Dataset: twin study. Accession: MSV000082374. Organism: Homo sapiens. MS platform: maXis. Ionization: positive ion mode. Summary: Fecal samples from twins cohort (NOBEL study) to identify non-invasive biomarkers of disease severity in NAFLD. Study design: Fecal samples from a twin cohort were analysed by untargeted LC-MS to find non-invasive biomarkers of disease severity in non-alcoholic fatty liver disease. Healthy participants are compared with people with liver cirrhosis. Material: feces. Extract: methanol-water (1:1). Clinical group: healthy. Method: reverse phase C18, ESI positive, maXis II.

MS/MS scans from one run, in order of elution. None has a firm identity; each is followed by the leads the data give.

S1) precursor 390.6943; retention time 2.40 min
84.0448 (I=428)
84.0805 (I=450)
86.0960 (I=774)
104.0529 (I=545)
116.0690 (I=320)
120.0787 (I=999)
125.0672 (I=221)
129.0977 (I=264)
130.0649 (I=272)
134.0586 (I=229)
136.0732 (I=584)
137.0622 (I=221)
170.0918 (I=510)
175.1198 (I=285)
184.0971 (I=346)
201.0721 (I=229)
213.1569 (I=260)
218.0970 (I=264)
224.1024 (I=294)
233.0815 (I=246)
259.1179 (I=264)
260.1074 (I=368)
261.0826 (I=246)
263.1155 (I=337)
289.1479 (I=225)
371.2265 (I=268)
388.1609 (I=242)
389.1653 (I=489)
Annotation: Small ions: 86.0960 C5H12N+, 84.0805 C5H10N+, 84.0448 C4H6NO+. Often a marker: 86.0960 (leucine or isoleucine immonium), 84.0805 (lysine or pipecolate immonium), 84.0448 (glutamate or glutamine fragment); isomers are possible.

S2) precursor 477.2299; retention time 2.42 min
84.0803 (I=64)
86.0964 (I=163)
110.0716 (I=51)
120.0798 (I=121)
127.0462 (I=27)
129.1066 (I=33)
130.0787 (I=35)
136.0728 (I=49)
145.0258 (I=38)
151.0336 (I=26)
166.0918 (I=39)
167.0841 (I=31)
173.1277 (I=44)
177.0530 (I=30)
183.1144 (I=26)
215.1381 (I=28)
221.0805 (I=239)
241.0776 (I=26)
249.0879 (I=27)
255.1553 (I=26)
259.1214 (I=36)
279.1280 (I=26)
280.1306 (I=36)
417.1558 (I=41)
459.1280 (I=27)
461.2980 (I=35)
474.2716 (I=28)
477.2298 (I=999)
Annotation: Small ions: 120.0798 C8H10N+, 86.0964 C5H12N+, 84.0803 C5H10N+. Often a marker: 120.0798 (phenylalanine immonium), 86.0964 (leucine or isoleucine immonium), 84.0803 (lysine or pipecolate immonium); isomers are possible.

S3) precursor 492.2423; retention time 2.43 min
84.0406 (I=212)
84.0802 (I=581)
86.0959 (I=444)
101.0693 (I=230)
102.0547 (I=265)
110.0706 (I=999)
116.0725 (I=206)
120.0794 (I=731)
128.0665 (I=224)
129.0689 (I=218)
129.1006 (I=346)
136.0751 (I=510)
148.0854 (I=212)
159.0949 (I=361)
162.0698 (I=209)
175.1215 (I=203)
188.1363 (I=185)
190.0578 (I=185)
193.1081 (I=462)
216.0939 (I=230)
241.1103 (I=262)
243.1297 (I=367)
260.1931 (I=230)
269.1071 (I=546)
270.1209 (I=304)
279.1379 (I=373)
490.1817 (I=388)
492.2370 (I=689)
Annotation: Small ions: 102.0547 C4H8NO2+, 86.0959 C5H12N+, 84.0802 C5H10N+. Often a marker: 86.0959 (leucine or isoleucine immonium), 84.0802 (lysine or pipecolate immonium); isomers are possible.

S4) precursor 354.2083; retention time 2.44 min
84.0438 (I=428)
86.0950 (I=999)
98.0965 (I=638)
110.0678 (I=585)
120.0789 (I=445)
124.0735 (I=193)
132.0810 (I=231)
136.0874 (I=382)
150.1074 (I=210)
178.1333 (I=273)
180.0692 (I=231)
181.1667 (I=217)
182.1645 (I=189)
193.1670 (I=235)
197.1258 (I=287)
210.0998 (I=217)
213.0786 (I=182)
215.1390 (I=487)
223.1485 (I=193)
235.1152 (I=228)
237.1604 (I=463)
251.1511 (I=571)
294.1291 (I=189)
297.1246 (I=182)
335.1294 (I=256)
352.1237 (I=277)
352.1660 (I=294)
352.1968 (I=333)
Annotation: Small ions: 98.0965 C6H12N+, 86.0950 C5H12N+, 84.0438 C4H6NO+. Often a marker: 86.0950 (leucine or isoleucine immonium), 84.0438 (glutamate or glutamine fragment); isomers are possible.

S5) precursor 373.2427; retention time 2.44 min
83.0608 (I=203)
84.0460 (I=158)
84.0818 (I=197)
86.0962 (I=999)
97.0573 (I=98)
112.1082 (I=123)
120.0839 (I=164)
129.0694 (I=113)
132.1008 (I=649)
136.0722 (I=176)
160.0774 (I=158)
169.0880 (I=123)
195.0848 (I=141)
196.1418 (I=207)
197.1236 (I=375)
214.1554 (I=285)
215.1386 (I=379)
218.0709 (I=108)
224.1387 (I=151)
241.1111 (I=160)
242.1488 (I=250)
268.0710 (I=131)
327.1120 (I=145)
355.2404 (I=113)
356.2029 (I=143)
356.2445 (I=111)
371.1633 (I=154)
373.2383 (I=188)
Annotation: Tentatively Gln-Leu-Ile, CCC(C)C(NC(=O)C(CC(C)C)NC(=O)C(N)CCC(N)=O)C(=O)O or a related isomer (C17H32N4O5, [M+H]+). This scan alone may not settle the call.

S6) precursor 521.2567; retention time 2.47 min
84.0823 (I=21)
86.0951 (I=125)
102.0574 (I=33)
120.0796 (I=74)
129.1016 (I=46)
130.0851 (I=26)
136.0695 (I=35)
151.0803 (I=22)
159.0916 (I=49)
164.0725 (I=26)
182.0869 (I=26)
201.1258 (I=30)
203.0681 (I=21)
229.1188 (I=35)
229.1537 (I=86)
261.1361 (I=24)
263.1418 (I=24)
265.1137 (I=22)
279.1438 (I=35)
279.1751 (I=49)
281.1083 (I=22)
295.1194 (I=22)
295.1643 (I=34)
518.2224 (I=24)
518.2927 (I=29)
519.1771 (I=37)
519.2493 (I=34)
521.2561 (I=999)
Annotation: Small ions: 86.0951 C5H12N+. Often a marker: 86.0951 (leucine or isoleucine immonium); isomers are possible.

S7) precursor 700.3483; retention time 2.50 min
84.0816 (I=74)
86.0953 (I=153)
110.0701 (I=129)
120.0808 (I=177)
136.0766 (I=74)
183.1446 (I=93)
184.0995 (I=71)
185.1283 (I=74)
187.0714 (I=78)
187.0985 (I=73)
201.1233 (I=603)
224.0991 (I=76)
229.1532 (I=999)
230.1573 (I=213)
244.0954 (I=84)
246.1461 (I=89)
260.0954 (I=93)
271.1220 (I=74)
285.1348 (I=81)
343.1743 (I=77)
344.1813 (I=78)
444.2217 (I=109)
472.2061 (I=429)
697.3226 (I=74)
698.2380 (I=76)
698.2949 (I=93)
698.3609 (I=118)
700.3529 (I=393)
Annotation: Small ions: 120.0808 C8H10N+, 86.0953 C5H12N+, 84.0816 C5H10N+. Often a marker: 120.0808 (phenylalanine immonium), 86.0953 (leucine or isoleucine immonium); isomers are possible.

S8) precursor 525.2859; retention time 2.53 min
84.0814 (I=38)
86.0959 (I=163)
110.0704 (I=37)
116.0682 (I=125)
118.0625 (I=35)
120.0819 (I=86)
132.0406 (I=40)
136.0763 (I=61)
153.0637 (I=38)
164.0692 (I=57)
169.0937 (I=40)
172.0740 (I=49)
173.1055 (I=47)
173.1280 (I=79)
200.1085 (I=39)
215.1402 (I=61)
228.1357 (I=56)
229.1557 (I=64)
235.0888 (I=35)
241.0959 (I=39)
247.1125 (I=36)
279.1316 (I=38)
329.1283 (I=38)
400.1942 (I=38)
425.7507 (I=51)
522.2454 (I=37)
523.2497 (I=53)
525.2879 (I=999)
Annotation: Small ions: 136.0763 C8H10NO+, 86.0959 C5H12N+, 84.0814 C5H10N+. Often a marker: 136.0763 (tyrosine immonium), 86.0959 (leucine or isoleucine immonium), 84.0814 (lysine or pipecolate immonium); isomers are possible.

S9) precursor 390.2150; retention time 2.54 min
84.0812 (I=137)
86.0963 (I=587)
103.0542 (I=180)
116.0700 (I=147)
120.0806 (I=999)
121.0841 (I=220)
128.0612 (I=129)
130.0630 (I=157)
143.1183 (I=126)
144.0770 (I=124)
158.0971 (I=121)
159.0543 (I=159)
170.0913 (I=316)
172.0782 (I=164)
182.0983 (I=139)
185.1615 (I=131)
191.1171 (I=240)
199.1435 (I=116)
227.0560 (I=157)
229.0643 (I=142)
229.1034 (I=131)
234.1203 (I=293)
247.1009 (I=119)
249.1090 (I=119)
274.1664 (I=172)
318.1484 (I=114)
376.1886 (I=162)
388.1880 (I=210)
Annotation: Small ions: 120.0806 C8H10N+, 103.0542 C8H7+, 86.0963 C5H12N+. Often a marker: 120.0806 (phenylalanine immonium), 86.0963 (leucine or isoleucine immonium); isomers are possible.

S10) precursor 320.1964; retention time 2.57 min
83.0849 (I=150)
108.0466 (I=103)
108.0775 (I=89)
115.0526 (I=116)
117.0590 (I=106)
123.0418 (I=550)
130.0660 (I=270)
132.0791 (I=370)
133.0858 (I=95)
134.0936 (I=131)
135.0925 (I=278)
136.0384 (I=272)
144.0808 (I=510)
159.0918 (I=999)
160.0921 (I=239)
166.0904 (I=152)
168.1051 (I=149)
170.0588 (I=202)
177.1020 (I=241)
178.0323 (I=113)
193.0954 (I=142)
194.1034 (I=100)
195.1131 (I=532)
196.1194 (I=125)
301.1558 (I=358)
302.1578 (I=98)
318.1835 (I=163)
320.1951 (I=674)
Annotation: Best ion formula, uncertain: C17H26N3O3+. This scan alone may not settle the call.

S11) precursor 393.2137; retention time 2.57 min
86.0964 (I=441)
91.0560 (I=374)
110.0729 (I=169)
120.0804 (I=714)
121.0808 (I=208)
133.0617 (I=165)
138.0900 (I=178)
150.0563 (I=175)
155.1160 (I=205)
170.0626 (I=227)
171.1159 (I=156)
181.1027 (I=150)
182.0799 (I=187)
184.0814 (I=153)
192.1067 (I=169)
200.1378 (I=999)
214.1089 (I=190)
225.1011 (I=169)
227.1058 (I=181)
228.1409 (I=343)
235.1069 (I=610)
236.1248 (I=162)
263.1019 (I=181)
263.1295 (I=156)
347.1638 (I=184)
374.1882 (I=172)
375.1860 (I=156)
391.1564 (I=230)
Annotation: Best ion formula, uncertain: C19H29N4O5+. This scan alone may not settle the call.
Structure candidates for C19H28N4O5 [M+H]+, most likely first: Asn-Ile-Phe, CCC(C)C(NC(=O)C(N)CC(N)=O)C(=O)NC(Cc1ccccc1)C(=O)O (0.05); Asn-Leu-Phe, CC(C)CC(NC(=O)C(N)CC(N)=O)C(=O)NC(Cc1ccccc1)C(=O)O (0.05); Leu-Asn-Phe, CC(C)CC(N)C(=O)NC(CC(N)=O)C(=O)NC(Cc1ccccc1)C(=O)O (0.04); Ile-Asn-Phe, CCC(C)C(N)C(=O)NC(CC(N)=O)C(=O)NC(Cc1ccccc1)C(=O)O (0.03); none of these (0.83)

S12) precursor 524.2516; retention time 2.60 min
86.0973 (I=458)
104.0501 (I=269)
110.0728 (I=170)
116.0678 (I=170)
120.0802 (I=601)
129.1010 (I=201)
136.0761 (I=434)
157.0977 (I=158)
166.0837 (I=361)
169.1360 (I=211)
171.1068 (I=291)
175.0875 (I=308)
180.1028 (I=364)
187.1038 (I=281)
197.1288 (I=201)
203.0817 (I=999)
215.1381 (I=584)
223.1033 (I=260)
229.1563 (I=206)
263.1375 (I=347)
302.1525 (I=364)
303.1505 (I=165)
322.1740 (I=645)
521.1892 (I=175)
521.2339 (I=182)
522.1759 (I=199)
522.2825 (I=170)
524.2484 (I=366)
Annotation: Small ions: 136.0761 C8H10NO+, 120.0802 C8H10N+, 86.0973 C5H12N+. Often a marker: 136.0761 (tyrosine immonium), 120.0802 (phenylalanine immonium), 86.0973 (leucine or isoleucine immonium); isomers are possible.

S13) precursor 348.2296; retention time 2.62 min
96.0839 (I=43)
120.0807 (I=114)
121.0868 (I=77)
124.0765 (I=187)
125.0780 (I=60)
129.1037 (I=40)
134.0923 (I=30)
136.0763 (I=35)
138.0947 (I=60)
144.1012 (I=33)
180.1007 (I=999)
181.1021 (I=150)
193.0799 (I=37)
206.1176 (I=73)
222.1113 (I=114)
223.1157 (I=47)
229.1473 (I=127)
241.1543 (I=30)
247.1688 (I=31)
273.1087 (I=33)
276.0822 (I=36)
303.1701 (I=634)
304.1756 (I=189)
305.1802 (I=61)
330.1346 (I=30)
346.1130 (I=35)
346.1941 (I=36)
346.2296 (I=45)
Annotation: Neutral losses: C2H7N to 303.1701. Small ions: 120.0807 C8H10N+.

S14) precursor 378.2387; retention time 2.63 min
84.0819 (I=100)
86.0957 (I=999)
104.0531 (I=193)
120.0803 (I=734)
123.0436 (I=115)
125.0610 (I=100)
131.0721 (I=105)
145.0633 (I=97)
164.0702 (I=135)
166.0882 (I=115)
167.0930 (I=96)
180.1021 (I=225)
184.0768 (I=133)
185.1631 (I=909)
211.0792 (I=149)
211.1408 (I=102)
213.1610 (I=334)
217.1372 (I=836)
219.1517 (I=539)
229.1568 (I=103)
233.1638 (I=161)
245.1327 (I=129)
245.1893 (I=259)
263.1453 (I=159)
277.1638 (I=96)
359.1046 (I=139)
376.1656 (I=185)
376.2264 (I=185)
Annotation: Main product ions: 185.1631 C10H21N2O+, 86.0957 C5H12N+. Likely formula C20H31N3O4 ([M+H]+, ion C20H32N3O4+).
Structure candidates for C20H31N3O4 [M+H]+, most likely first: Val-Ile-Phe, CCC(C)C(NC(=O)C(N)C(C)C)C(=O)NC(Cc1ccccc1)C(=O)O (0.07); Leu-Val-Phe, CC(C)CC(N)C(=O)NC(C(=O)NC(Cc1ccccc1)C(=O)O)C(C)C (0.05); Ile-Val-Phe, CCC(C)C(N)C(=O)NC(C(=O)NC(Cc1ccccc1)C(=O)O)C(C)C (0.05); Val-Leu-Phe, CC(C)CC(NC(=O)C(N)C(C)C)C(=O)NC(Cc1ccccc1)C(=O)O (0.04); none of these (0.79)

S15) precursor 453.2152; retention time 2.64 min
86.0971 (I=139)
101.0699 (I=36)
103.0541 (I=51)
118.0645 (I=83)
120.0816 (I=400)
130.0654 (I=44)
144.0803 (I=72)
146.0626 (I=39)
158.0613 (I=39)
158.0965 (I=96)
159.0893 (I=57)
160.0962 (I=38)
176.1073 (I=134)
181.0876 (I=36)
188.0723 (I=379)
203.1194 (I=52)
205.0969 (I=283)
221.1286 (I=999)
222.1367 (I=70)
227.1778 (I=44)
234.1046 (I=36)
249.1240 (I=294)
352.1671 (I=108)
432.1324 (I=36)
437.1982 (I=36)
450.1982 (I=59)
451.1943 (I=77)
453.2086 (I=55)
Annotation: Peaks explained: 249.1240 C13H17N2O3+, 221.1286 C12H17N2O2+. [M+H]+ of C24H28N4O5; probably CC(O)C(N)C(=O)NC(Cc1ccccc1)C(=O)NC(Cc1c[nH]c2ccccc12)C(=O)O or a near isomer. Class: Polypeptides.
Structure candidates for C24H28N4O5 [M+H]+, most likely first: CC(O)C(N)C(=O)NC(Cc1ccccc1)C(=O)NC(Cc1c[nH]c2ccccc12)C(=O)O (0.72); none of these (0.28)

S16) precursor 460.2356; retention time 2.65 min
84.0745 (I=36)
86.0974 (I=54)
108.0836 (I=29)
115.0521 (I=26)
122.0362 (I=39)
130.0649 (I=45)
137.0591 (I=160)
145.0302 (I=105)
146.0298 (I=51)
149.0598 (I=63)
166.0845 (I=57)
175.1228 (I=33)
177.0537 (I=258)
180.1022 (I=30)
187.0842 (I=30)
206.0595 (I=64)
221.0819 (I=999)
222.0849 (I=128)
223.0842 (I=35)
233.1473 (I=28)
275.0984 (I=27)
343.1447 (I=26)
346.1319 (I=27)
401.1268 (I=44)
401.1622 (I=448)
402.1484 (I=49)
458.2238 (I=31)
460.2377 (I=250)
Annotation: Fragment formulas: 206.0595 C14H8NO+, 177.0537 C10H9O3+, 149.0598 C9H9O2+, 137.0591 C8H9O2+. Best ion formula, uncertain: C25H34NO7+.
Structure candidates for C25H34NO7 [M]+, most likely first: COc1cc(CC(CO)Oc2ccc(C=CC(=O)OCC[N+](C)(C)C)cc2OC)ccc1O (in silico) (0.11); none of these (0.89)

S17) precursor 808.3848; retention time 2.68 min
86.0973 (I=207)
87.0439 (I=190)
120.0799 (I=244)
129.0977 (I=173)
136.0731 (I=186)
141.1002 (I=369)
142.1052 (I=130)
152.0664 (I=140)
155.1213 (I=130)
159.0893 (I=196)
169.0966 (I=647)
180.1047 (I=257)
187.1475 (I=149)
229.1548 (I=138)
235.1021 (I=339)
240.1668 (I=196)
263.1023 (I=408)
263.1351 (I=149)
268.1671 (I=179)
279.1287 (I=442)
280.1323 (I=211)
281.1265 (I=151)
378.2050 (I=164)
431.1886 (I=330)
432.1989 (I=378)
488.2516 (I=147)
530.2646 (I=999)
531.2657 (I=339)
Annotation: Small ions: 120.0799 C8H10N+, 87.0439 C4H7O2+, 86.0973 C5H12N+. Often a marker: 120.0799 (phenylalanine immonium), 86.0973 (leucine or isoleucine immonium); isomers are possible.

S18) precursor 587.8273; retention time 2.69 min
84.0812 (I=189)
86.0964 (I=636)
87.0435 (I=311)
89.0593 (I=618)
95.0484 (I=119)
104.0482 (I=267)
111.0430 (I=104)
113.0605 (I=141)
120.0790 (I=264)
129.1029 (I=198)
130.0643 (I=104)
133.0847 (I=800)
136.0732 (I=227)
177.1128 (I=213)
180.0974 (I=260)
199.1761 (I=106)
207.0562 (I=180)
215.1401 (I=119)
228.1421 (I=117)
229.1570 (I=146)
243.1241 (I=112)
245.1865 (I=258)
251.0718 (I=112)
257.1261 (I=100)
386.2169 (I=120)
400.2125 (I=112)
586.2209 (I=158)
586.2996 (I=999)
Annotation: Small ions: 89.0593 C4H9O2+, 87.0435 C4H7O2+, 86.0964 C5H12N+. Often a marker: 89.0593 (polyethylene glycol unit), 86.0964 (leucine or isoleucine immonium); isomers are possible.

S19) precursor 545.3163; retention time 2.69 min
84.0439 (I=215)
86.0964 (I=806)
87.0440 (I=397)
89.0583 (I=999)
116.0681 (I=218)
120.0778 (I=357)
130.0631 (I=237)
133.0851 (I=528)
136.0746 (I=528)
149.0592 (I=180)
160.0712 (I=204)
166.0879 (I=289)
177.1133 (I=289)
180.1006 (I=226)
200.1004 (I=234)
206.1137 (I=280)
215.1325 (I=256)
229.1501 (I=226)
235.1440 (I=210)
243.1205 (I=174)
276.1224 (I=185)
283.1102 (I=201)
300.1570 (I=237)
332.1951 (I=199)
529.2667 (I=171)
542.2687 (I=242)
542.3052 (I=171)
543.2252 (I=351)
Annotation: Small ions: 89.0583 C4H9O2+, 87.0440 C4H7O2+, 86.0964 C5H12N+. Often a marker: 89.0583 (polyethylene glycol unit), 86.0964 (leucine or isoleucine immonium); isomers are possible.
